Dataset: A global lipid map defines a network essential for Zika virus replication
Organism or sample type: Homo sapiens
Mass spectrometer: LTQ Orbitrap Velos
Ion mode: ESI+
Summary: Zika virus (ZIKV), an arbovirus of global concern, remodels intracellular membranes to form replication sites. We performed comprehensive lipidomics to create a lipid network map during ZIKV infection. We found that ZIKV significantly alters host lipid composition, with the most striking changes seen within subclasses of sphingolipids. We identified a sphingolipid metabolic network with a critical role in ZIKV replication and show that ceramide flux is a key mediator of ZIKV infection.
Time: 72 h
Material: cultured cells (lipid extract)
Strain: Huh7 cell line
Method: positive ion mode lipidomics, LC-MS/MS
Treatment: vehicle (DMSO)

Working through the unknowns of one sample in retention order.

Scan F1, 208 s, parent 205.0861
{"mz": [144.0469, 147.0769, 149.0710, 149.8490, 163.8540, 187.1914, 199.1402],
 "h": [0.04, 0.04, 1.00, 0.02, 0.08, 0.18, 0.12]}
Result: Ion formula probably C12H13O3+. This scan alone may not settle the call. Much of the strong signal is not assigned to this ion.

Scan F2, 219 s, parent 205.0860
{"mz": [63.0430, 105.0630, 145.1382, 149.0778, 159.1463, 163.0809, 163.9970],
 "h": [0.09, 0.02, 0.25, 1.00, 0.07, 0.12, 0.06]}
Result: Ion formula probably C12H13O3+. This scan alone may not settle the call. Much of the strong signal is not assigned to this ion.

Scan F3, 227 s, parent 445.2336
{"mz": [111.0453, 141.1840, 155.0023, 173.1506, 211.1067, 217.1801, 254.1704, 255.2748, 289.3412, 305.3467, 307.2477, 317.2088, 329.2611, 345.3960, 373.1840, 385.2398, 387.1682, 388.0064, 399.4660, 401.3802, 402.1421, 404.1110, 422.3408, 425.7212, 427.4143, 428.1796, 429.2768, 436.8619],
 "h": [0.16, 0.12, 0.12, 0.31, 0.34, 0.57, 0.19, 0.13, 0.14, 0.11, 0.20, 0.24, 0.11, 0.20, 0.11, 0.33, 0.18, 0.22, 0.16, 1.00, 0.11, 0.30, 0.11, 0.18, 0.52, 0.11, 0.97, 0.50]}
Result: Likely siloxane background ion. This scan alone may not settle the call. Confidence 0.93.

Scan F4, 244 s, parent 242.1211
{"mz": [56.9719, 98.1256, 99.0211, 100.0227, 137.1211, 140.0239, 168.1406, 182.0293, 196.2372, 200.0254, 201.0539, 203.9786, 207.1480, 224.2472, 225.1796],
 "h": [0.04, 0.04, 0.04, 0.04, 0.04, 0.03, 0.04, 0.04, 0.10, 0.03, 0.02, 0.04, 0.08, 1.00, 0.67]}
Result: Ion formula probably C12H20NO2S+. This scan alone may not settle the call. Much of the strong signal is not assigned to this ion.

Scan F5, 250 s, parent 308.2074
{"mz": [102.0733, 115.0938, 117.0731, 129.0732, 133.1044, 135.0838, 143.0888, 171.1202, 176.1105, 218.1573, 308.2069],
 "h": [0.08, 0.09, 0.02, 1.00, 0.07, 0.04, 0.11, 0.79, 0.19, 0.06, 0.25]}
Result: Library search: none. Candidate ion formulas, none certain: C15H34NOS2+ 0.09.

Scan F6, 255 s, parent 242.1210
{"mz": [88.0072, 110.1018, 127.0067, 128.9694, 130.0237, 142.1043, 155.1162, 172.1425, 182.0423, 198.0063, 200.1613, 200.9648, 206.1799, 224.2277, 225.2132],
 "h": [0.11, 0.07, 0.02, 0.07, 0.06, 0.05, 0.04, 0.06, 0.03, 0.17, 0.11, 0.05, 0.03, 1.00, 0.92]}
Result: Ion formula probably C12H20NO2S+. This scan alone may not settle the call. Much of the strong signal is not assigned to this ion.

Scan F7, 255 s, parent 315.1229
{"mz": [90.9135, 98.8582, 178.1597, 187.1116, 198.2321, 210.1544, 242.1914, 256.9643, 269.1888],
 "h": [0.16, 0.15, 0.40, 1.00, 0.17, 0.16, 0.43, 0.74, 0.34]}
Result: Ion formula probably C18H19O5+.

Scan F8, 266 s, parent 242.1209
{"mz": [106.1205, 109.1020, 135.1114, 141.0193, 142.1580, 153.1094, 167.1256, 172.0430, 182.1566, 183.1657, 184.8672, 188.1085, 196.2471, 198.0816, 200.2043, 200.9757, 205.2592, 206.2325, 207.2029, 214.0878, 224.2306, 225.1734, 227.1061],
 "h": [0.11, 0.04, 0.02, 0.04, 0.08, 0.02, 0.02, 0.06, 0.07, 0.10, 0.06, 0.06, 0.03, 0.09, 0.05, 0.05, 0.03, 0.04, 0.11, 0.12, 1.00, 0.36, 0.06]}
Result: Ion formula probably C12H20NO2S+. This scan alone may not settle the call. Much of the strong signal is not assigned to this ion.
